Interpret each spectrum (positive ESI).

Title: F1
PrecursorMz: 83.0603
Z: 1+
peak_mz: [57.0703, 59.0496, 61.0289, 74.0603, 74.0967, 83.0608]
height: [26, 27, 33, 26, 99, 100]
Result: The ion is C4H7N2+. A better scan would help confirm this. Some main peaks are unassigned, so the spectrum may be mixed. Observed at 0.0 min. Energy setting: 53.

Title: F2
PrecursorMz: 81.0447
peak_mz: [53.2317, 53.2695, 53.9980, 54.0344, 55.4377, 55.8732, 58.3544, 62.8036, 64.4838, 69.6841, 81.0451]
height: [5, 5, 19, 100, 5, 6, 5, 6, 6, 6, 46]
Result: Likely formula C4H4N2 ([M+H]+, ion C4H5N2+). Observed at 0.0 min. Energy setting: 53.
Structure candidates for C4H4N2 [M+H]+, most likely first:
  Pyrimidine, c1cncnc1: 0.29
  Pyridazine, c1ccnnc1: 0.07
  Pyrazine, c1cnccn1: 0.07
  something else: 0.57

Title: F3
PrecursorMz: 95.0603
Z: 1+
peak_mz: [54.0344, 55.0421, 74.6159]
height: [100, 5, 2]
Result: The ion is C5H7N2+. Observed at 0.0 min. Energy setting: 53.

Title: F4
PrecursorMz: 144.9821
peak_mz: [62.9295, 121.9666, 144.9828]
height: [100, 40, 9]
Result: Likely inorganic or metal-containing ion. Observed at 0.0 min. Energy setting: 53.

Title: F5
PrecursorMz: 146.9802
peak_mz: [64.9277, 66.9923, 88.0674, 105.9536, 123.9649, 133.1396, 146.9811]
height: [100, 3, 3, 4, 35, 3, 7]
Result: Likely inorganic or metal-containing ion. Observed at 0.0 min. Energy setting: 53.

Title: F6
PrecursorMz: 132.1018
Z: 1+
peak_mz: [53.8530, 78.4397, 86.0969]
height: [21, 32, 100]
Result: The ion is C6H14NO2+. Likely class: Carboxylic acids and derivatives. A better scan would help confirm this. Observed at 0.0 min. Energy setting: 53.
Structure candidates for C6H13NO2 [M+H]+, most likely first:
  Leucine, CC(C)CC(N)C(=O)O: 0.13
  Isoleucine, CCC(C)C(N)C(=O)O: 0.09
  Norleucine, CCCCC(N)C(=O)O: 0.03
  something else: 0.75

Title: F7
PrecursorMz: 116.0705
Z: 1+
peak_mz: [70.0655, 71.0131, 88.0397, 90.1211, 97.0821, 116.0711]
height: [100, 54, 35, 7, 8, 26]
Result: Likely formula C5H9NO2 ([M+H]+, ion C5H10NO2+). Likely class: Carboxylic acids and derivatives. Observed at 0.0 min. Energy setting: 53.
Structure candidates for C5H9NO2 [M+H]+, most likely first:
  Proline, O=C(O)C1CCCN1: 0.41
  something else: 0.59

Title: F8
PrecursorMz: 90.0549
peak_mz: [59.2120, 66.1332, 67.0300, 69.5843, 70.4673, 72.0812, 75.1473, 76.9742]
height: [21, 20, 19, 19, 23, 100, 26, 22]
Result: The ion is C3H8NO2+. Some main peaks are unassigned, so the spectrum may be mixed. Observed at 0.1 min. Energy setting: 53.

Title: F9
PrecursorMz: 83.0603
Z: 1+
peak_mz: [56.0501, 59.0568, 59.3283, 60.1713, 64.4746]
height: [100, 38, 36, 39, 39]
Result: The ion is C4H7N2+. A better scan would help confirm this. Some main peaks are unassigned, so the spectrum may be mixed. Observed at 0.1 min. Energy setting: 53.

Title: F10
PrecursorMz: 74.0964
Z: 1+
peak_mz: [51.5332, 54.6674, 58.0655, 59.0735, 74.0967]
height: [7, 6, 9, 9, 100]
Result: The ion is C4H12N+. Likely class: Organonitrogen compounds. Observed at 0.1 min. Energy setting: 53.
Structure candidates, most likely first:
  Tetramethylammonium, C[N+](C)(C)C as [M]+: 0.30
  N,N-Dimethylethylamine, CCN(C)C as [M+H]+: 0.09
  something else: 0.61

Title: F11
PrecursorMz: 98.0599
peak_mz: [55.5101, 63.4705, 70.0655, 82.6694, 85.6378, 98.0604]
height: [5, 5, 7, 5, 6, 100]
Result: The ion is C5H8NO+. A better scan would help confirm this. Observed at 0.1 min. Energy setting: 53.

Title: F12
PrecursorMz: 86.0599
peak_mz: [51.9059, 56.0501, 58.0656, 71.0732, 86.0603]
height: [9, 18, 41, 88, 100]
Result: Main product ions: 58.0656 C3H8N+, 56.0501 C3H6N+. Likely formula C4H7NO ([M+H]+, ion C4H8NO+). The spectrum may be mixed. Observed at 0.1 min. Energy setting: 53.

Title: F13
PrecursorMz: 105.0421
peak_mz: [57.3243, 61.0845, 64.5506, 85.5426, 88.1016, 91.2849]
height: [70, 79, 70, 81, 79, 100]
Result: The ion is C4H6N2Na+. This ion alone may not settle the call. Some main peaks are unassigned, so the spectrum may be mixed. Observed at 0.1 min. Energy setting: 53.

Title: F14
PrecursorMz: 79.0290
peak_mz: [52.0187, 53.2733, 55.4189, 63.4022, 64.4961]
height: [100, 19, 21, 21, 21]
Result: Likely formula C4H2N2 ([M+H]+, ion C4H3N2+). A better scan would help confirm this. Observed at 0.1 min. Energy setting: 53.

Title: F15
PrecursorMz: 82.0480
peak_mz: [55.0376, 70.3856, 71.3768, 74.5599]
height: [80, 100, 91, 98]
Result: The ion is C4H5N2+. The selected precursor is its M+1 isotope peak. Observed at 0.1 min. Energy setting: 53.

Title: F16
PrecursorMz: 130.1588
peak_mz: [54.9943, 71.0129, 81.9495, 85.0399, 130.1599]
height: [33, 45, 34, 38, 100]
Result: The ion is C8H20N+. Some main peaks are unassigned, so the spectrum may be mixed. The spectrum may be mixed. Observed at 0.1 min. Energy setting: 53.

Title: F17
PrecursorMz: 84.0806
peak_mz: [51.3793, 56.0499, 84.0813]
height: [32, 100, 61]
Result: The ion is C5H10N+. A better scan would help confirm this. The spectrum may be mixed. Observed at 0.1 min. Energy setting: 53.

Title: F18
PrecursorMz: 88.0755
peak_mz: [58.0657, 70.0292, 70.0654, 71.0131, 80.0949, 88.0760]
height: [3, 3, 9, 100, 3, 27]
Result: The ion is C4H10NO+. Some main peaks are unassigned, so the spectrum may be mixed. The spectrum may be mixed. Observed at 0.2 min. Energy setting: 53.

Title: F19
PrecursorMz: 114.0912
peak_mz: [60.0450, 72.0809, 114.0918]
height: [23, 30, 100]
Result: The ion is C6H12NO+. A better scan would help confirm this. Observed at 0.2 min. Energy setting: 53.
Structure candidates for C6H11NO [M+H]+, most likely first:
  1-(2,3-dimethylaziridin-1-yl)ethanone, CC(=O)N1C(C)C1C: 0.31
  O-(5-methylcyclopenten-1-yl)hydroxylamine, CC1CCC=C1ON: 0.04
  N-acetylpyrrolidine, CC(=O)N1CCCC1: 0.04
  something else: 0.61

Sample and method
Species: Rattus norvegicus
Instrument: Thermo Q Exactive Orbitrap
Sample metadata: health: control (group housed); time: 3 weeks treatment; material: serum; treatment: vehicle (saline); chromatography: HILIC; SeQuant ZIC-HILIC (150 x 2.1mm,5um); group: Control
Data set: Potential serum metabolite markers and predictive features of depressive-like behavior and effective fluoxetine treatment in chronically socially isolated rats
